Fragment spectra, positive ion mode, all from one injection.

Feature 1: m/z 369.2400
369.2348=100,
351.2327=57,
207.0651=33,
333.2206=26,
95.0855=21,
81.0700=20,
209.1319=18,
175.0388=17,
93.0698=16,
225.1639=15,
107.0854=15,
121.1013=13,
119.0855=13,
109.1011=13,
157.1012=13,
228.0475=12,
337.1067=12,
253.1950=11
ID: By mass alone: 157.1012 C12H13+, 121.1013 C9H13+, 119.0855 C9H11+, 109.1011 C8H13+, 107.0854 C8H11+, 95.0855 C7H11+, 93.0698 C7H9+, 81.0700 C6H9+. It comes off at 244 s.

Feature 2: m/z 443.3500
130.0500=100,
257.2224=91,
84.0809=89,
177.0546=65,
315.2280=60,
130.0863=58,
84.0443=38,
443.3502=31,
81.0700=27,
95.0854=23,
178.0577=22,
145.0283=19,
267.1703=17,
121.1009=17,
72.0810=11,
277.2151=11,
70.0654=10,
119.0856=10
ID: By mass alone: 130.0863 C6H12NO2+, 130.0500 C5H8NO3+, 121.1009 C9H13+, 119.0856 C9H11+, 95.0854 C7H11+, 84.0809 C5H10N+, 84.0443 C4H6NO+, 81.0700 C6H9+, 72.0810 C4H10N+, 70.0654 C4H8N+. Possible markers: 84.0809 (lysine or pipecolate immonium), 84.0443 (glutamate or glutamine fragment). It comes off at 245 s.

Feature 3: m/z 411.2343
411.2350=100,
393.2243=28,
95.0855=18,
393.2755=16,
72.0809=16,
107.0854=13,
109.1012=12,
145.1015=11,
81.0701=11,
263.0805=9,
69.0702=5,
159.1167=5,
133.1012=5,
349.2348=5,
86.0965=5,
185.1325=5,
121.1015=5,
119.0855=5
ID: Mass differences fit H2O to 393.2243. By mass alone: 159.1167 C12H15+, 145.1015 C11H13+, 133.1012 C10H13+, 121.1015 C9H13+, 119.0855 C9H11+, 109.1012 C8H13+, 107.0854 C8H11+, 95.0855 C7H11+, 86.0965 C5H12N+, 81.0701 C6H9+, 72.0809 C4H10N+, 69.0702 C5H9+. Possible markers: 86.0965 (leucine or isoleucine immonium). It comes off at 245 s.

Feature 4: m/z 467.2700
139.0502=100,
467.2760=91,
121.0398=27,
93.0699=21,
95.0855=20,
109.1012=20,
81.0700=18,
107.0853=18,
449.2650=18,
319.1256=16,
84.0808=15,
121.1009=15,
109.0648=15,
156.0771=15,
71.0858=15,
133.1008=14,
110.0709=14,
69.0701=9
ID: By mass alone: 139.0502 C6H7N2O2+, 133.1008 C10H13+, 121.1009 C9H13+, 110.0709 C5H8N3+, 109.1012 C8H13+, 109.0648 C7H9O+, 107.0853 C8H11+, 95.0855 C7H11+, 93.0699 C7H9+, 84.0808 C5H10N+, 81.0700 C6H9+, 71.0858 C5H11+, 69.0701 C5H9+. Possible markers: 84.0808 (lysine or pipecolate immonium). It comes off at 246 s.

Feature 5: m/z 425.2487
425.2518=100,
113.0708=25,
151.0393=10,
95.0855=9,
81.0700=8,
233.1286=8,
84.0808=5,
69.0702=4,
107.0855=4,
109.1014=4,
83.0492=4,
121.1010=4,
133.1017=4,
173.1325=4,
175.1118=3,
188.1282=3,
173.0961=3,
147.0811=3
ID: By mass alone: 173.1325 C13H17+, 133.1017 C10H13+, 121.1010 C9H13+, 113.0708 C5H9N2O+, 109.1014 C8H13+, 107.0855 C8H11+, 95.0855 C7H11+, 84.0808 C5H10N+, 83.0492 C5H7O+, 81.0700 C6H9+, 69.0702 C5H9+. Possible markers: 84.0808 (lysine or pipecolate immonium). It comes off at 248 s.

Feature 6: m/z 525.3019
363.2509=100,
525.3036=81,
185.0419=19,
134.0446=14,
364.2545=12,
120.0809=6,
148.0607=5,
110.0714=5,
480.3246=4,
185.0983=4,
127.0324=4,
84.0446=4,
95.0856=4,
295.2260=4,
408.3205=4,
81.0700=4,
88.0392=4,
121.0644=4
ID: Mass differences fit C6H10O5 to 363.2509. By mass alone: 120.0809 C8H10N+. It comes off at 248 s.

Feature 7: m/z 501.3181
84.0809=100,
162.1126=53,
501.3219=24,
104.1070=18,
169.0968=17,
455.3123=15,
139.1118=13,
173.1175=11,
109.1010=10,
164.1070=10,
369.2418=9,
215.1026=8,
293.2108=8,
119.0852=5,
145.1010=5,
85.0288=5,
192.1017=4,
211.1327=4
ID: Mass differences fit CH2O2 to 455.3123. By mass alone: 173.1175 C9H17O3+, 164.1070 C10H14NO+, 162.1126 C7H16NO3+, 139.1118 C9H15O+, 109.1010 C8H13+, 104.1070 C5H14NO+, 84.0809 C5H10N+. Possible markers: 104.1070 (choline), 84.0809 (lysine or pipecolate immonium). Formula candidates: C25H45N2O8+ 0.42. It comes off at 249 s.

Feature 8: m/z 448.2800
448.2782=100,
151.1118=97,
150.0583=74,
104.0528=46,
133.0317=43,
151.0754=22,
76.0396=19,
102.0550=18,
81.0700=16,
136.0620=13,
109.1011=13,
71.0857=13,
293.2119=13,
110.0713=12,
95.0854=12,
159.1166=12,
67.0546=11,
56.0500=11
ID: By mass alone: 159.1166 C12H15+, 151.1118 C10H15O+, 136.0620 C5H6N5+, 110.0713 C5H8N3+, 109.1011 C8H13+, 102.0550 C4H8NO2+, 95.0854 C7H11+, 81.0700 C6H9+, 76.0396 C2H6NO2+, 71.0857 C5H11+, 67.0546 C5H7+, 56.0500 C3H6N+. It comes off at 250 s.

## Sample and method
Species: Homo sapiens
MS platform: Q Exactive
Preparation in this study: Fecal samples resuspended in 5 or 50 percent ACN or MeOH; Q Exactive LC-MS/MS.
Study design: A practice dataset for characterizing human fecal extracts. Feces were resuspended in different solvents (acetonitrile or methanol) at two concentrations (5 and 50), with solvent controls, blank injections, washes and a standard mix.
This injection: material: feces; extract: 5% acetonitrile
Project: Fecal characterization test dataset
Accession: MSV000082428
